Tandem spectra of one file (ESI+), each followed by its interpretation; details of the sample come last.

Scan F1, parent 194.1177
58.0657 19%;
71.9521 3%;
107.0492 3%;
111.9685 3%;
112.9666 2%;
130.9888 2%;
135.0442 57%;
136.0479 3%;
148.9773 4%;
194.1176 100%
Ion C11H16NO2+, likely [M]+ of C11H16NO2; structure open. A better scan would help confirm this. RT 7.1 min.
Ranked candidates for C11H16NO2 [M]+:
(4-carboxyphenyl)methyl-trimethylazanium, C[N+](C)(C)Cc1ccc(C(=O)O)cc1 (0.43)
(3-carboxyphenyl)methyl-trimethylazanium, C[N+](C)(C)Cc1cccc(C(=O)O)c1 (0.03)
something else (0.54)

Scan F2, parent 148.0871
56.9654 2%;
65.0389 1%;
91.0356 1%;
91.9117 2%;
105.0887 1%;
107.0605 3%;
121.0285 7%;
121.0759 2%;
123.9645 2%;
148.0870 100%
Composition C8H10N3+; not identified further. RT 7.1 min.

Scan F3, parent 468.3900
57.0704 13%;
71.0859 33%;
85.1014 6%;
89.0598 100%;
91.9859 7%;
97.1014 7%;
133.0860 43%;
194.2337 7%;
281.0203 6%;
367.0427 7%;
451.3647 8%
Assigned ions: 451.3647 C24H51O7+, 71.0859 C5H11+, 57.0704 C4H9+. [M+NH4]+ of C24H50O7; a weak lead is Hexaethylene glycol monododecyl ether, CCCCCCCCCCCCOCCOCCOCCOCCOCCOCCO or something close to it. Likely class: Organooxygen compounds. RT 7.1 min.
Ranked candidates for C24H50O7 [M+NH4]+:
Hexaethylene glycol monododecyl ether, CCCCCCCCCCCCOCCOCCOCCOCCOCCOCCO (0.54)
something else (0.46)

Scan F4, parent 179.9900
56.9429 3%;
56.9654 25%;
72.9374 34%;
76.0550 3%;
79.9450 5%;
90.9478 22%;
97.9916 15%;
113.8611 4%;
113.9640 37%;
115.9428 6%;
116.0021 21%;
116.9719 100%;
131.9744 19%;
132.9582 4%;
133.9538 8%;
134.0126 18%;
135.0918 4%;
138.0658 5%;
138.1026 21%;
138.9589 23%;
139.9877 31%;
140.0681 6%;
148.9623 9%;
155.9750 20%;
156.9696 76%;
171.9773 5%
Likely inorganic or metal-containing ion. RT 7.1 min.

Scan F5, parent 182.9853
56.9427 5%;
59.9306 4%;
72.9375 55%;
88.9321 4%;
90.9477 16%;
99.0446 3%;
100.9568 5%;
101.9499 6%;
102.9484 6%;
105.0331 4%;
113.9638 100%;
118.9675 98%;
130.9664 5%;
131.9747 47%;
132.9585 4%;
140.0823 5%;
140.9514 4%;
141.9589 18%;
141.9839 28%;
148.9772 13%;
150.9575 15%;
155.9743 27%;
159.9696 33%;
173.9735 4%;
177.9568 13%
Likely inorganic or metal-containing ion. RT 7.1 min.

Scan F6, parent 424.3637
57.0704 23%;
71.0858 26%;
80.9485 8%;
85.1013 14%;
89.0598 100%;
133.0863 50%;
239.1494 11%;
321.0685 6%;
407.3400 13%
Main product ions: 239.1494 C10H23O6+, 85.1013 C6H13+, 71.0858 C5H11+, 57.0704 C4H9+. [M+NH4]+ of C22H46O6; a weak lead is Laureth-5, CCCCCCCCCCCCOCCOCCOCCOCCOCCO or something close to it. Likely class: Organooxygen compounds. RT 7.1 min.
Ranked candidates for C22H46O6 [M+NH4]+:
Laureth-5, CCCCCCCCCCCCOCCOCCOCCOCCOCCO (0.68)
CCCCCC(C)CCCCCOCCOCCOCCOCCOCCO (0.07)
CCCCCCCCC(C)CCOCCOCCOCCOCCOCCO (0.06)
CCCCCCC(C)CCCCOCCOCCOCCOCCOCCO (0.03)
something else (0.16)

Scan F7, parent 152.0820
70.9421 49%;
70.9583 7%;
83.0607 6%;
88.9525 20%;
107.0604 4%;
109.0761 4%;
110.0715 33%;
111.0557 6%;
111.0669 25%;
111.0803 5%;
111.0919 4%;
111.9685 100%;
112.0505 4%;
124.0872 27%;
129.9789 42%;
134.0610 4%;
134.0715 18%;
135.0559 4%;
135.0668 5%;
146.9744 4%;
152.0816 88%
Ion formula probably C7H10N3O+. A better scan would help confirm this. RT 7.2 min.

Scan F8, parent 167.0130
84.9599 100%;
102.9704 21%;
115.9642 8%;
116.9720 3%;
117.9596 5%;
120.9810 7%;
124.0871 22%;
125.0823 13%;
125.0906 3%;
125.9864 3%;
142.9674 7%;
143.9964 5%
Likely inorganic or metal-containing ion. RT 7.2 min.

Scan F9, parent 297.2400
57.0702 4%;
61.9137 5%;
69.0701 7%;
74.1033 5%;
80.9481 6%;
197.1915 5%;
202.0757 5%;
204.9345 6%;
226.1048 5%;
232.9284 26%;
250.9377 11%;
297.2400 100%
Likely inorganic or metal-containing ion. A better scan would help confirm this. RT 7.2 min.

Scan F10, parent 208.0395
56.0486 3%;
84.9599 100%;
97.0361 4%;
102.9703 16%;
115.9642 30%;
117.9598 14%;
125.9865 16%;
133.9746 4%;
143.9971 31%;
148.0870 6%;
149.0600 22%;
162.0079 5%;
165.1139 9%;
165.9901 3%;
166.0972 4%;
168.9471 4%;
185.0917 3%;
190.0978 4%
Likely calcium adduct ion: CaC7H10N3O2+. RT 7.2 min.

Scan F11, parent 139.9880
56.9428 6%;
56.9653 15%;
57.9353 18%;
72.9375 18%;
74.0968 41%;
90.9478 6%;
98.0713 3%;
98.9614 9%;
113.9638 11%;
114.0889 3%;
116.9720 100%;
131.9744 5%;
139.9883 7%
Likely inorganic or metal-containing ion. A better scan would help confirm this. RT 7.2 min.

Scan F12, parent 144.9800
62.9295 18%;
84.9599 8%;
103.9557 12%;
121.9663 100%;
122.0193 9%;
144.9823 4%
Likely inorganic or metal-containing ion. RT 7.2 min.

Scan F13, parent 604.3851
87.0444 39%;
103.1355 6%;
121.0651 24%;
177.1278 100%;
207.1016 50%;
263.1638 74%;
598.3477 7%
Assigned ions: 263.1638 C16H23O3+, 177.1278 C12H17O+. [M+NH4]+ of C34H50O8, probably Cc1cc(CCC(=O)OCCOCCOCCOC(=O)CCc2cc(C)c(O)c(C(C)(C)C)c2)cc(C(C)(C)C)c1O. Likely class: Benzene and substituted derivatives. RT 7.2 min.
Ranked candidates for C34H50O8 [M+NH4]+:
Cc1cc(CCC(=O)OCCOCCOCCOC(=O)CCc2cc(C)c(O)c(C(C)(C)C)c2)cc(C(C)(C)C)c1O (0.84)
something else (0.16)

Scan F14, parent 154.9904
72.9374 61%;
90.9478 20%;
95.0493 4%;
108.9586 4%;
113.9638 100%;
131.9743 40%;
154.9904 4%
Likely inorganic or metal-containing ion. RT 7.3 min.

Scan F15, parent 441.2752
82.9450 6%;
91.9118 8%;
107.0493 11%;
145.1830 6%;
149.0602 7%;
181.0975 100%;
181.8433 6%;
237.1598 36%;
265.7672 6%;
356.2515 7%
Peaks explained: 237.1598 C13H21N2O2+, 181.0975 C9H13N2O2+. Ion formula probably C26H37N2O4+. RT 7.4 min.
Ranked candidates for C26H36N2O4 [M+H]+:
CC(C)(C)c1cc(CCC(=O)NNC(=O)CCc2ccc(O)c(C(C)(C)C)c2)ccc1O (0.20)
something else (0.80)

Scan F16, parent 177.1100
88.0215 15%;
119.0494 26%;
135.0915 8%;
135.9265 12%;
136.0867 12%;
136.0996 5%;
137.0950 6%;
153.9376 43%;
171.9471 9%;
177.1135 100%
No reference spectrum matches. No confident formula. RT 7.4 min.

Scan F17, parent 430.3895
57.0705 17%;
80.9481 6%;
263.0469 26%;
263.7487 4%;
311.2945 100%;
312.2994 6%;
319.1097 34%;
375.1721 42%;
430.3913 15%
Ion formula probably C25H52NO4+. A better scan would help confirm this. RT 7.4 min.

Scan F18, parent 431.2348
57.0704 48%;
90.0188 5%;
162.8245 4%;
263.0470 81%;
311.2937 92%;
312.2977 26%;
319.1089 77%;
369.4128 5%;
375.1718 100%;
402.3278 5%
Ion formula probably C25H36O4P+. A better scan would help confirm this. RT 7.5 min.

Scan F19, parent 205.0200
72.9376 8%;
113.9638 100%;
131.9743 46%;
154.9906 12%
Likely inorganic or metal-containing ion. RT 7.5 min.

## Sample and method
MS platform: Q Exactive
Run details: run type: blank
Dataset: SEED - Saliva Dataset
